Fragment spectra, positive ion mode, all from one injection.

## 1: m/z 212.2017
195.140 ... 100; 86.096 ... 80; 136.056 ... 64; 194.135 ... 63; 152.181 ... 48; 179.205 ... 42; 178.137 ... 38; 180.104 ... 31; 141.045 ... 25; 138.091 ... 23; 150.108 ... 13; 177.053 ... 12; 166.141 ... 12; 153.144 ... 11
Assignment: Ion formula probably C13H26NO+. Some main peaks are unassigned, so the spectrum may be mixed. Elutes at 2 s.

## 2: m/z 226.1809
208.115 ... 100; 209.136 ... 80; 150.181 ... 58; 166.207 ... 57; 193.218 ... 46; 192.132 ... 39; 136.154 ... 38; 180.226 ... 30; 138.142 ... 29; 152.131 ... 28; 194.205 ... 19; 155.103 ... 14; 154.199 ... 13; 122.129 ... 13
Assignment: Ion formula probably C13H24NO2+. Some main peaks are unassigned, so the spectrum may be mixed. Elutes at 7 s.

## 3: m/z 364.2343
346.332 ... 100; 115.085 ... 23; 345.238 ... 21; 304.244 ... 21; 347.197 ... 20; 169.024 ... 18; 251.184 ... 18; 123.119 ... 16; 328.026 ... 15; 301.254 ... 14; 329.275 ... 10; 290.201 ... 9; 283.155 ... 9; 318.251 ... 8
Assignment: Unknown. Elutes at 7 s.

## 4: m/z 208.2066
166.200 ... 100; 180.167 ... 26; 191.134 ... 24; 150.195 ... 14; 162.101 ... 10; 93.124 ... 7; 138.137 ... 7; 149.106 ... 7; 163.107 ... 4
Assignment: Ion formula probably C14H26N+. Some main peaks are unassigned, so the spectrum may be mixed. Elutes at 12 s.

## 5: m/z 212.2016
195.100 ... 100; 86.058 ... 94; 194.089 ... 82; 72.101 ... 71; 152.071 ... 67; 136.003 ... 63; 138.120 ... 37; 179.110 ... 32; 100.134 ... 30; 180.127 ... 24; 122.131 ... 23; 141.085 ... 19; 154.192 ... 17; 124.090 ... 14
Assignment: Ion formula probably C13H26NO+. Some main peaks are unassigned, so the spectrum may be mixed. Elutes at 13 s.

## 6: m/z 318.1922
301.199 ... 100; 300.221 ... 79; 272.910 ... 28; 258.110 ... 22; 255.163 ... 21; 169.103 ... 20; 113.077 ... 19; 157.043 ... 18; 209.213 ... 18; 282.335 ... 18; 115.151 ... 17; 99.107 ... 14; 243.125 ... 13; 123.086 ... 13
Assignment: No annotation. Elutes at 15 s.

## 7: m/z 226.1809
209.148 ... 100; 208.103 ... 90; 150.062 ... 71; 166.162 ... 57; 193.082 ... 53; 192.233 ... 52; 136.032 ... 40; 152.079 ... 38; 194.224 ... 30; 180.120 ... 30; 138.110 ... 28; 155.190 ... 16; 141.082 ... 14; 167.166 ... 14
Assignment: Ion formula probably C13H24NO2+. Some main peaks are unassigned, so the spectrum may be mixed. Elutes at 18 s.

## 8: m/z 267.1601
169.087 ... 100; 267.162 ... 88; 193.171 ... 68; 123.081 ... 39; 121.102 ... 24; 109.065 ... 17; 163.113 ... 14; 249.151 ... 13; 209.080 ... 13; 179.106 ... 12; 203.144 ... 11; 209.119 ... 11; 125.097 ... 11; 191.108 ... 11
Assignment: Likely formula C15H22O4 ([M+H]+, ion C15H23O4+). Elutes at 20 s.
Fragment ions: m/z 109.065 C7H9O+ | m/z 121.102 C9H13+ | m/z 123.081 C8H11O+ | m/z 125.097 C8H13O+ | m/z 163.113 C11H15O+ | m/z 169.087 C9H13O3+ loss of C6H10O | m/z 191.108 C12H15O2+ loss of C3H8O2 | m/z 203.144 C14H19O+ loss of CH2O2 + H2O | m/z 267.162 precursor

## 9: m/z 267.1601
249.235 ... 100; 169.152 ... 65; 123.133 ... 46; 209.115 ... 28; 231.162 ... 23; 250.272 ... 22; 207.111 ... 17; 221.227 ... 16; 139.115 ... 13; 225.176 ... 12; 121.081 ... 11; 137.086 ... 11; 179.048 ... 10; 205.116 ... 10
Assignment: The ion is C15H23O4+. A better scan would help confirm this. Some main peaks are unassigned, so the spectrum may be mixed. Elutes at 20 s.

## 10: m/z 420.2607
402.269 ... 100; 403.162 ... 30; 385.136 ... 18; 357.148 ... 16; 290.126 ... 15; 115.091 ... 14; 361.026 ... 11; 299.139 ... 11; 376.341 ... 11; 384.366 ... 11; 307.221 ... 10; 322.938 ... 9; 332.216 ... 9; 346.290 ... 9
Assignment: Unknown. Elutes at 20 s.

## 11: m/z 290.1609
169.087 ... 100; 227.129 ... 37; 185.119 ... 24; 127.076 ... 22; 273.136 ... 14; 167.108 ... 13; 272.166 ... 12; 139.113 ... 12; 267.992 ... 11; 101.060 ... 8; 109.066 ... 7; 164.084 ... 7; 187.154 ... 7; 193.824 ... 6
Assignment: Likely formula C13H20O6 ([M+NH4]+, ion C13H24NO6+). Elutes at 21 s.
Fragment ions: m/z 101.060 C5H9O2+ | m/z 109.066 C7H9O+ | m/z 127.076 C7H11O2+ | m/z 139.113 C9H15O+ | m/z 167.108 C10H15O2+ | m/z 169.087 C9H13O3+ | m/z 185.119 C10H17O3+ | m/z 227.129 C12H19O4+ loss of CH5NO2
Candidates for C13H20O6 [M+NH4]+, with the chance of each: 6,8-dioxotridecanedioic acid, O=C(O)CCCCC(=O)CC(=O)CCCCC(=O)O (0.05) | CCC1CC(=O)OC(C)CC(=O)OC(C)CC(=O)O1 (0.03) | CC(C)(CC(=O)CC(=O)CC(C)(C)C(=O)O)C(=O)O (in silico) (0.03) | not listed (0.89)

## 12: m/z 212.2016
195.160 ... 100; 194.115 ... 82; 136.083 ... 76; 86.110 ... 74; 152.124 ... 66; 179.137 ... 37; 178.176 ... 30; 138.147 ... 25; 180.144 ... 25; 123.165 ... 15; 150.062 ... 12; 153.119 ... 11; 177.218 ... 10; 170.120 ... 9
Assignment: Ion formula probably C13H26NO+. Some main peaks are unassigned, so the spectrum may be mixed. Elutes at 23 s.

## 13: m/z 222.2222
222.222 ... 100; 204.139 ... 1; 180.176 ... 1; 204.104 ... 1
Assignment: Ion formula probably C15H28N+. A better scan would help confirm this. Elutes at 27 s.

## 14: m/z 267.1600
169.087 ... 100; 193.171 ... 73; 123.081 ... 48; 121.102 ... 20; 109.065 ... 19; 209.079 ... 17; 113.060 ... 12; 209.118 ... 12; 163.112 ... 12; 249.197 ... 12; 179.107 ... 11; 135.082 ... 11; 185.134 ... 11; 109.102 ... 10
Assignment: Likely formula C15H22O4 ([M+H]+, ion C15H23O4+). Elutes at 30 s.
Fragment ions: m/z 109.065 C7H9O+ | m/z 109.102 C8H13+ | m/z 113.060 C6H9O2+ | m/z 121.102 C9H13+ | m/z 123.081 C8H11O+ | m/z 163.112 C11H15O+ | m/z 169.087 C9H13O3+ loss of C6H10O | m/z 179.107 C11H15O2+ loss of C4H8O2 | m/z 185.134 C14H17+ loss of CH6O4 | m/z 209.118 C12H17O3+ loss of C3H6O

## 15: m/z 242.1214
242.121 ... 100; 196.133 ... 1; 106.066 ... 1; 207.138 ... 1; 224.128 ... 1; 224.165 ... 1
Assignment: Ion formula probably C12H20NO2S+. Elutes at 31 s.

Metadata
Source: Homo sapiens
Mass spectrometer: LTQ Orbitrap Velos
Study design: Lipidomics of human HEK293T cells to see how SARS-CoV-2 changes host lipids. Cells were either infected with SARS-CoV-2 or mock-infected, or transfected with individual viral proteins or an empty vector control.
Treatment: SARS-CoV-2 infection (USA-WA1/2020)
Time: 24 h
Strain: HEK293T-ACE2
Material: cells
Title: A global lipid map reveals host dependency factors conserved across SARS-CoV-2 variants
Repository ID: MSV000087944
